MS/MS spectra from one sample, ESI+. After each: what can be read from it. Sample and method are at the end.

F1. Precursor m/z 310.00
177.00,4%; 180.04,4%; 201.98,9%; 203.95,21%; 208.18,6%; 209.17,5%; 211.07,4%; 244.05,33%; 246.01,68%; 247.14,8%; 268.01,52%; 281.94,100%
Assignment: Likely inorganic or metal-containing ion. This scan alone may not settle the call. Confidence 0.78. Retention 55.5 min. Energy setting: 35.

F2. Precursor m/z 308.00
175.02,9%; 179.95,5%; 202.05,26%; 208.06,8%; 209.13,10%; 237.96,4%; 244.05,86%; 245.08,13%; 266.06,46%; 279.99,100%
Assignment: Likely inorganic or metal-containing ion. This scan alone may not settle the call. Confidence 0.78. Retention 55.5 min. Energy setting: 35.

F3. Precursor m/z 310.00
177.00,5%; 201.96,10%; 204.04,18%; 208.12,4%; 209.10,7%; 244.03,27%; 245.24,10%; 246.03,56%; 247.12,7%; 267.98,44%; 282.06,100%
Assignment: Likely inorganic or metal-containing ion. This scan alone may not settle the call. Confidence 0.78. Retention 55.5 min. Energy setting: 35.

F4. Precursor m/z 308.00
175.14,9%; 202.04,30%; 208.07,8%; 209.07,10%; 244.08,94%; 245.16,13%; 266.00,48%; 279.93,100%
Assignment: Likely inorganic or metal-containing ion. This scan alone may not settle the call. Confidence 0.78. Retention 55.5 min. Energy setting: 35.

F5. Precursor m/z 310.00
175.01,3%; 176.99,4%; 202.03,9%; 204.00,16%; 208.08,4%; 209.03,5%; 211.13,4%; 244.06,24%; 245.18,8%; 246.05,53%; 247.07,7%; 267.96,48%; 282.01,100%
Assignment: Likely inorganic or metal-containing ion. This scan alone may not settle the call. Confidence 0.78. Retention 55.5 min. Energy setting: 35.

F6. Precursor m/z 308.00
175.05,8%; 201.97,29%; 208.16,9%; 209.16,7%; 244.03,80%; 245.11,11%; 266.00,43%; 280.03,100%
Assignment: Likely inorganic or metal-containing ion. This scan alone may not settle the call. Confidence 0.78. Retention 55.6 min. Energy setting: 35.

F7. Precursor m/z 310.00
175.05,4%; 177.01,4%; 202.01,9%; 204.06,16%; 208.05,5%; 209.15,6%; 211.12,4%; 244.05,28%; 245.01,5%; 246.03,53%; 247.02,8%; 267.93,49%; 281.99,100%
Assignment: Likely inorganic or metal-containing ion. This scan alone may not settle the call. Confidence 0.78. Retention 55.6 min. Energy setting: 35.

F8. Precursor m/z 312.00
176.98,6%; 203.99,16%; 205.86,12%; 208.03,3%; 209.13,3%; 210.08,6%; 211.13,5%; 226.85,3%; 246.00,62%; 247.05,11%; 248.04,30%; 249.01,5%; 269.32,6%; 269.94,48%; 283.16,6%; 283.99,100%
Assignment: Likely inorganic or metal-containing ion. This scan alone may not settle the call. Confidence 0.78. Retention 55.6 min. Energy setting: 35.

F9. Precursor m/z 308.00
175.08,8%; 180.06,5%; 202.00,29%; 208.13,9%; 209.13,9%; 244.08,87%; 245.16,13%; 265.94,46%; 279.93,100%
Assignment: Likely inorganic or metal-containing ion. This scan alone may not settle the call. Confidence 0.78. Retention 55.6 min. Energy setting: 35.

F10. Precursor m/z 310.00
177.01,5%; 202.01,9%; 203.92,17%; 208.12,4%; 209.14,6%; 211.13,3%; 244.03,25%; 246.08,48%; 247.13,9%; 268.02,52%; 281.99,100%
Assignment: Likely inorganic or metal-containing ion. This scan alone may not settle the call. Confidence 0.78. Retention 55.6 min. Energy setting: 35.

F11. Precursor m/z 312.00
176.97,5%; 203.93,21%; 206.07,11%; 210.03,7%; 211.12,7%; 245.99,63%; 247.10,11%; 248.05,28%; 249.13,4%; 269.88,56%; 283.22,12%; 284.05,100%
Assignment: Likely inorganic or metal-containing ion. This scan alone may not settle the call. Confidence 0.78. Retention 55.6 min. Energy setting: 35.

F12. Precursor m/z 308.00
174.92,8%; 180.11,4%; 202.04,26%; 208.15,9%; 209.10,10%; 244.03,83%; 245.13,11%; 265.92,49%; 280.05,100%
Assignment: Likely inorganic or metal-containing ion. This scan alone may not settle the call. Confidence 0.78. Retention 55.6 min. Energy setting: 35.

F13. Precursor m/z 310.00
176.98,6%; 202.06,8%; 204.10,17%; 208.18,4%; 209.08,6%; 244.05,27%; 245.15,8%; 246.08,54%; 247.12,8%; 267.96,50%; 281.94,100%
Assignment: Likely inorganic or metal-containing ion. This scan alone may not settle the call. Confidence 0.78. Retention 55.6 min. Energy setting: 35.

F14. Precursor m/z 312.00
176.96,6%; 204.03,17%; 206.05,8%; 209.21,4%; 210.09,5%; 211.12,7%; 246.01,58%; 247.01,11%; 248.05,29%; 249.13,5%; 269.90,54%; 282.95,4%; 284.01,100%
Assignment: Likely inorganic or metal-containing ion. This scan alone may not settle the call. Confidence 0.78. Retention 55.6 min. Energy setting: 35.

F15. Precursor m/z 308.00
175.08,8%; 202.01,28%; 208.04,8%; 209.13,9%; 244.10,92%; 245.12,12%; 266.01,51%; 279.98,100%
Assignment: Likely inorganic or metal-containing ion. This scan alone may not settle the call. Confidence 0.78. Retention 55.6 min. Energy setting: 35.

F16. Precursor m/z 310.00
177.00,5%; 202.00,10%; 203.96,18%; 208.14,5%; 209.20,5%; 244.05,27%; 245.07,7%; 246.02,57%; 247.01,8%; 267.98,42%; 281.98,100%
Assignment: Likely inorganic or metal-containing ion. This scan alone may not settle the call. Confidence 0.78. Retention 55.6 min. Energy setting: 35.

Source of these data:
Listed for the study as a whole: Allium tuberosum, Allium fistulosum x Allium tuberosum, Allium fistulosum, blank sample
Mass spectrometer: LTQ-FT (Thermo Fisher Scientific)
This injection: tissue: leaf; organism: Allium fistulosum; cultivar: Nissatonegi
Data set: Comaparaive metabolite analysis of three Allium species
